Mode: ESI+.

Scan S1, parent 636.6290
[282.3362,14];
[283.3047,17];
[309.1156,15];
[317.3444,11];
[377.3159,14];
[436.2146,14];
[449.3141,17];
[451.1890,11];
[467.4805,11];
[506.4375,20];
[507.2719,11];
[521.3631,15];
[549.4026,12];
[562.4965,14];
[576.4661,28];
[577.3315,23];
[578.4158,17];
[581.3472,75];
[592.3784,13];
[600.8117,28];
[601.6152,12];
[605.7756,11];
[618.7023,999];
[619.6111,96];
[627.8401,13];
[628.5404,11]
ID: Best ion formula, uncertain: C41H82NO3+. Some main peaks are unassigned, so the spectrum may be mixed. Elutes at 25.0 min.

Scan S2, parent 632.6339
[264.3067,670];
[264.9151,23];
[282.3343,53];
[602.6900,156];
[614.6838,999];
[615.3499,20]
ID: Likely inorganic or metal-containing ion. (p = 0.80). Elutes at 25.3 min.

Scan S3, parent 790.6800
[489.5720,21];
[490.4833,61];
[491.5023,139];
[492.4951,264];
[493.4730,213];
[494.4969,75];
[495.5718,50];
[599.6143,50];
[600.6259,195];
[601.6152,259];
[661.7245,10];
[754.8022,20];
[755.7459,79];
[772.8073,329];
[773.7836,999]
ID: Best ion formula, uncertain: C49H90NO6+. What was isolated is the M+2 isotope of that ion. Elutes at 25.6 min.

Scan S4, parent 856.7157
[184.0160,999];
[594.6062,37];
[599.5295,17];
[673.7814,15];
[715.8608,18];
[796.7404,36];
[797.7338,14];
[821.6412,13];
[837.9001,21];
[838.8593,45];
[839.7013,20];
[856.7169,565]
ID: Probably PC O-42:2, C50H98NO7P, as [M+H]+. This scan alone may not settle the call. (p = 0.71). Elutes at 25.0 min.
Annotated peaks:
  184.0160 = C7H7NO3P+
  856.7169 = C50H99NO7P+ (precursor)

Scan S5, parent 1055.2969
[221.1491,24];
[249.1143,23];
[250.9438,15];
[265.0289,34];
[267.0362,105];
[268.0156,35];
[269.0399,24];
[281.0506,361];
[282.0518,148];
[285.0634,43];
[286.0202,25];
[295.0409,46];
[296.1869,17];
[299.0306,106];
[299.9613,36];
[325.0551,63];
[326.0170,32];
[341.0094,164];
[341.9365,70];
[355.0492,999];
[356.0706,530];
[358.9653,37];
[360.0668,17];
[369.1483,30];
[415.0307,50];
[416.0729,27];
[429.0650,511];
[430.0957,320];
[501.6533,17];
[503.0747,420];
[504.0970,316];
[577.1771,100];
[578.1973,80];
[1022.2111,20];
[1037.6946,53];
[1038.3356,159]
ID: Likely siloxane background ion. This scan alone may not settle the call. (p = 0.93). Elutes at 25.1 min.

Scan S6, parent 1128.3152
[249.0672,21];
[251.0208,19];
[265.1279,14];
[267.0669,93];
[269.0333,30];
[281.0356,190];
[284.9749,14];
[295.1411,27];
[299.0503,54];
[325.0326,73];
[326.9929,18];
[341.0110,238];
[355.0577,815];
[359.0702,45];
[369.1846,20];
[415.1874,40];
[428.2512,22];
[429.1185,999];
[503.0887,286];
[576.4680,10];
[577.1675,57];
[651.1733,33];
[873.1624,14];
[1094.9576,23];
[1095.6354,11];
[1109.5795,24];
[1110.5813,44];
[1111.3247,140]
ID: Likely siloxane background ion. This scan alone may not settle the call. (p = 0.93). Elutes at 25.6 min.

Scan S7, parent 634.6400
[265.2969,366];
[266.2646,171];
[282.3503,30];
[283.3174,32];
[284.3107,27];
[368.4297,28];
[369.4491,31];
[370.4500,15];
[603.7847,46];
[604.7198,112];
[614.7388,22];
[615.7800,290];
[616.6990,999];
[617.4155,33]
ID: Best ion formula, uncertain: C42H82NO2+. What was isolated is the M+2 isotope of that ion. Elutes at 25.4 min.

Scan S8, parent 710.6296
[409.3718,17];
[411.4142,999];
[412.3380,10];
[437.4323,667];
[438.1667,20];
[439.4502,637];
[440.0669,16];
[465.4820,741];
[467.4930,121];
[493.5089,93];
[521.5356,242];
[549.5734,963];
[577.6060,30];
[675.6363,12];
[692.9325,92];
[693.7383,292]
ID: Composition C43H84NO6+; not identified further. This scan alone may not settle the call. Elutes at 25.4 min.

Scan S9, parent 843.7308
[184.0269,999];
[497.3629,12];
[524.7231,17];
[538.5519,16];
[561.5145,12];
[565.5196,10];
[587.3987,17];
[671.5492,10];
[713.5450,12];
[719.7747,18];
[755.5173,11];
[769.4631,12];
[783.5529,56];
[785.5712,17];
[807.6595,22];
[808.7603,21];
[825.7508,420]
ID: Composition C49H100N2O6P+; not identified further. This scan alone may not settle the call. Elutes at 25.2 min.

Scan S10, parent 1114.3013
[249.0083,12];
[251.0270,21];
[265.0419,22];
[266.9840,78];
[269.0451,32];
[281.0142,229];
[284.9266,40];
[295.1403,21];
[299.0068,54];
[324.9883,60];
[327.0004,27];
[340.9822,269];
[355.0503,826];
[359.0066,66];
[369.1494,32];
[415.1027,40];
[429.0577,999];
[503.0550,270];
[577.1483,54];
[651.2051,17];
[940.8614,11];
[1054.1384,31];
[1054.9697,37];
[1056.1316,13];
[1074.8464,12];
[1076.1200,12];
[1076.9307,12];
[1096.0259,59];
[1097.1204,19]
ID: Likely siloxane background ion. This scan alone may not settle the call. (p = 0.93). Elutes at 25.4 min.

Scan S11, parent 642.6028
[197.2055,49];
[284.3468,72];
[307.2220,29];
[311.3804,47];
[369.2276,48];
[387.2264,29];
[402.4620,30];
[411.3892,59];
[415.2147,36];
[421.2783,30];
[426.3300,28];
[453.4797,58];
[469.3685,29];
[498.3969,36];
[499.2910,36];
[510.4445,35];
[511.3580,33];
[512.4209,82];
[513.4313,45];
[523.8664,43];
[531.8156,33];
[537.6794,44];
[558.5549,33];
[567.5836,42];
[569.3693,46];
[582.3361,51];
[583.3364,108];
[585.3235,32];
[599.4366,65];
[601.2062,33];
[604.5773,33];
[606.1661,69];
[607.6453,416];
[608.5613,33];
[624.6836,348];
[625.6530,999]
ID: Best ion formula, uncertain: C39H80NO5+. Elutes at 25.2 min.

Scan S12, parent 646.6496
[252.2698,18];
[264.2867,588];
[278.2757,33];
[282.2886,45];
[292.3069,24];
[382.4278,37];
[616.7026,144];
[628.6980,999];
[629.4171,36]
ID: Composition C43H84NO2+; not identified further. This scan alone may not settle the call. Some main peaks are unassigned, so the spectrum may be mixed. Elutes at 25.8 min.

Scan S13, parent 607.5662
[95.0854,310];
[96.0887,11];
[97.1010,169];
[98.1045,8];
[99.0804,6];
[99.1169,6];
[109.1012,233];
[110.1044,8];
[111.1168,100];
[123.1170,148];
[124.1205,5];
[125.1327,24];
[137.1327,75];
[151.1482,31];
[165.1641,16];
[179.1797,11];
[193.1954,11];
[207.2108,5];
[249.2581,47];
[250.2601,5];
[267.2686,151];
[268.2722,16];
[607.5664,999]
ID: Composition C39H75O4+; not identified further. Class: Glycerolipids. (p = 1.00). Elutes at 25.1 min.
Annotated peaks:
  95.0854 = C7H11+
  97.1010 = C7H13+
  109.1012 = C8H13+
  111.1168 = C8H15+
  123.1170 = C9H15+
  125.1327 = C9H17+
  137.1327 = C10H17+
  151.1482 = C11H19+
  165.1641 = C12H21+
  249.2581 = C18H33+
  267.2686 = C18H35O+
  607.5664 = C39H75O4+ (precursor)

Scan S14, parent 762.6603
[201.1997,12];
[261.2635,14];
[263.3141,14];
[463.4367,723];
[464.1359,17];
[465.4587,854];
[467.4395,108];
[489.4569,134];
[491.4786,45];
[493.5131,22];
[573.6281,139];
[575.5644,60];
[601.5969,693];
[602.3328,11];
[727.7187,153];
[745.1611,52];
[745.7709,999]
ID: Best ion formula, uncertain: C47H88NO6+. This scan alone may not settle the call. Some main peaks are unassigned, so the spectrum may be mixed. Elutes at 25.6 min.

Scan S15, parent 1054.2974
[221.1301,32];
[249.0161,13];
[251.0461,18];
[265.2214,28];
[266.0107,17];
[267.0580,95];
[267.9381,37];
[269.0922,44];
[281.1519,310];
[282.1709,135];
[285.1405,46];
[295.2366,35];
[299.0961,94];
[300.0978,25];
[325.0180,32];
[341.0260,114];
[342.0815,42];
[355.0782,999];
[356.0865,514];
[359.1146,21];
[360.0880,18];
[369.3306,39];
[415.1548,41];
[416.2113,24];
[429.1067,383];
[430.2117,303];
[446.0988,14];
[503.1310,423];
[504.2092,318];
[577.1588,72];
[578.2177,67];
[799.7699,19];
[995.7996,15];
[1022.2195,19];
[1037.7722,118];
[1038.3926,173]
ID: Likely siloxane background ion. This scan alone may not settle the call. (p = 0.93). Elutes at 25.3 min.

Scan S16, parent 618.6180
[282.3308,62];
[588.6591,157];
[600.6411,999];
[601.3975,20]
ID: Likely inorganic or metal-containing ion. (p = 0.80). Elutes at 24.9 min.

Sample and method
Sample origin: Homo sapiens
MS platform: LTQ Velos ETD
Clinical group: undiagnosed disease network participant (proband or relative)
Material: blood plasma
Method: LC-MS/MS lipidomics positive mode
Dataset: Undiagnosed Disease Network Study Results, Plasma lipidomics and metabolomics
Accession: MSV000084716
